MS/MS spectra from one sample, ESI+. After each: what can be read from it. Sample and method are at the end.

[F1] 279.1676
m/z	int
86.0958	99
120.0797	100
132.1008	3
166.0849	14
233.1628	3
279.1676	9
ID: [M+H]+ of C15H22N2O3; a weak lead is H-Leu-Phe-OH, CC(C)CC(N)C(=O)NC(Cc1ccccc1)C(=O)O or something close to it. Class: Carboxylic acids and derivatives. Observed at 127 s.
Structure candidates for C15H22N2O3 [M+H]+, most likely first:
  H-Leu-Phe-OH, CC(C)CC(N)C(=O)NC(Cc1ccccc1)C(=O)O 0.53
  H-Ile-Phe, CCC(C)C(N)C(=O)NC(Cc1ccccc1)C(=O)O 0.06
  none of these 0.41
Peak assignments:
  86.0958 C5H12N+ loss of C10H11NO3
  120.0797 C8H10N+ loss of C7H13NO3
  166.0849 C9H12NO2+ loss of C6H11NO
  279.1676 precursor

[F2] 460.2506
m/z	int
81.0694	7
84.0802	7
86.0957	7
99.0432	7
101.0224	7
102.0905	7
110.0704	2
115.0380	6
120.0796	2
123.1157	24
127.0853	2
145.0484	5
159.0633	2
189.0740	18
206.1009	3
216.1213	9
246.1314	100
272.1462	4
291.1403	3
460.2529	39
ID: Likely formula C22H37NO9 ([M+H]+, ion C22H38NO9+). Observed at 128 s.
Structure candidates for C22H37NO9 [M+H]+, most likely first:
  COC(=O)CCC(=O)OC1CC(C)(C)N(CCOC(=O)CCC(=O)OCCO)C(C)(C)C1 (in silico) 0.20
  none of these 0.80
Peak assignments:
  81.0694 C6H9+
  84.0802 C5H10N+
  86.0957 C5H12N+
  99.0432 C5H7O2+
  101.0224 C4H5O3+
  102.0905 C5H12NO+
  115.0380 C5H7O3+
  123.1157 C9H15+
  145.0484 C6H9O4+
  189.0740 C8H13O5+
  216.1213 C10H18NO4+
  246.1314 C11H20NO5+
  272.1462 C13H22NO5+ loss of C9H16O4
  460.2529 precursor

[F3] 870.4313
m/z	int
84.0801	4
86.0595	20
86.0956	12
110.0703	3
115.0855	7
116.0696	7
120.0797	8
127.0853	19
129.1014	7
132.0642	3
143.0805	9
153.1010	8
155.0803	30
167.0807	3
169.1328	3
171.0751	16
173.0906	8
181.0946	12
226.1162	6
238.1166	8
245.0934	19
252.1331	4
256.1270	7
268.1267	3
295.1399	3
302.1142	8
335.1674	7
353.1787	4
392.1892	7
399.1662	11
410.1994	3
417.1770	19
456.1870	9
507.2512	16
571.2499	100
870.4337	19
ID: By mass alone: 173.0906 C7H13N2O3+, 171.0751 C7H11N2O3+, 155.0803 C7H11N2O2+, 153.1010 C8H13N2O+, 143.0805 C6H11N2O2+, 129.1014 C6H13N2O+, 127.0853 C6H11N2O+, 120.0797 C8H10N+, 116.0696 C5H10NO2+, 115.0855 C5H11N2O+, 86.0956 C5H12N+, 86.0595 C4H8NO+. Observed at 128 s.

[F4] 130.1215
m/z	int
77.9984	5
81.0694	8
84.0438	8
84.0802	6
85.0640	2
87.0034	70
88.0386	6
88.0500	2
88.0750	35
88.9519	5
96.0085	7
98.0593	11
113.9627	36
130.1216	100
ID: Likely formula C7H15NO ([M+H]+, ion C7H16NO+). Observed at 130 s.

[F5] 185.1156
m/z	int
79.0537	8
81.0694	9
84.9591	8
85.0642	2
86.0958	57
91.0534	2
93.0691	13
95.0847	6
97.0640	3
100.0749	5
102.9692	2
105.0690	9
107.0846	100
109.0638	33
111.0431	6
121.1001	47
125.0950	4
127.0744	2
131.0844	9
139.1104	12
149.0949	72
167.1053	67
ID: Neutral losses: H2O to 167.1053, 2 H2O to 149.0949, CH2O2 to 139.1104, CH2O2 + H2O to 121.1001. By mass alone: 167.1053 C10H15O2+, 139.1104 C9H15O+, 121.1001 C9H13+, 111.0431 C6H7O2+, 109.0638 C7H9O+, 107.0846 C8H11+, 95.0847 C7H11+, 93.0691 C7H9+, 81.0694 C6H9+, 79.0537 C6H7+. Observed at 130 s.

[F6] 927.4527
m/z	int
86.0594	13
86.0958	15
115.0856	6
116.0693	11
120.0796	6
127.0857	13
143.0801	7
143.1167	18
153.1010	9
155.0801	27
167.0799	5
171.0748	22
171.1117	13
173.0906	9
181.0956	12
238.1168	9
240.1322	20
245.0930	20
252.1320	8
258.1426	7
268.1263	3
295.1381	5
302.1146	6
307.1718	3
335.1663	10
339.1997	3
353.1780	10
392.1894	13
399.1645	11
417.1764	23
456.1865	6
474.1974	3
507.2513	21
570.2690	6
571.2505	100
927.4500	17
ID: By mass alone: 173.0906 C7H13N2O3+, 171.1117 C8H15N2O2+, 171.0748 C7H11N2O3+, 167.0799 C8H11N2O2+, 155.0801 C7H11N2O2+, 153.1010 C8H13N2O+, 143.1167 C7H15N2O+, 143.0801 C6H11N2O2+, 127.0857 C6H11N2O+, 120.0796 C8H10N+, 116.0693 C5H10NO2+, 115.0856 C5H11N2O+, 86.0958 C5H12N+, 86.0594 C4H8NO+. Commonly read as 86.0958 (leucine or isoleucine immonium), though other structures fit. Observed at 131 s.

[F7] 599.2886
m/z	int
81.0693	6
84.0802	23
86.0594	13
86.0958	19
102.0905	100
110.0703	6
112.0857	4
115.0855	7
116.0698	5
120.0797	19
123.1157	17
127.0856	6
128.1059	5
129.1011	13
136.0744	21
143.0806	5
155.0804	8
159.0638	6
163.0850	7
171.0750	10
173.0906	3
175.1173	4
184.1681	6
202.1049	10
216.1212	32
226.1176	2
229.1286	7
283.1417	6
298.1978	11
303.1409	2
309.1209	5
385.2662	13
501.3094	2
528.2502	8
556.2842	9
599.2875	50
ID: Formula candidates: C30H44N2NaO9+ (100% of fragment height). By mass alone: 171.0750 C7H11N2O3+, 159.0638 C7H11O4+, 155.0804 C7H11N2O2+, 136.0744 C8H10NO+, 129.1011 C6H13N2O+, 127.0856 C6H11N2O+, 123.1157 C9H15+, 120.0797 C8H10N+, 115.0855 C5H11N2O+, 110.0703 C5H8N3+, 102.0905 C5H12NO+, 86.0958 C5H12N+, 86.0594 C4H8NO+, 84.0802 C5H10N+, 81.0693 C6H9+. Commonly read as 136.0744 (tyrosine immonium), 120.0797 (phenylalanine immonium), 86.0958 (leucine or isoleucine immonium), though other structures fit. Observed at 131 s.

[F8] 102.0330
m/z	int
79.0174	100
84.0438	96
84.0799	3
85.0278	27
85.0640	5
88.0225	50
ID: Unknown. Observed at 132 s.

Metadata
Organism: Homo sapiens
MS platform: Q Exactive
Preparation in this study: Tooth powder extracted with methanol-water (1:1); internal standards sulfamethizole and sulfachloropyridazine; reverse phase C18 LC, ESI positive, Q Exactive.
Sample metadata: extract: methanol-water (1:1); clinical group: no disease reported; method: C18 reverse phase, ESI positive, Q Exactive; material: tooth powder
Title: phase2 1000 teeth
Tags: Teeth, Stains
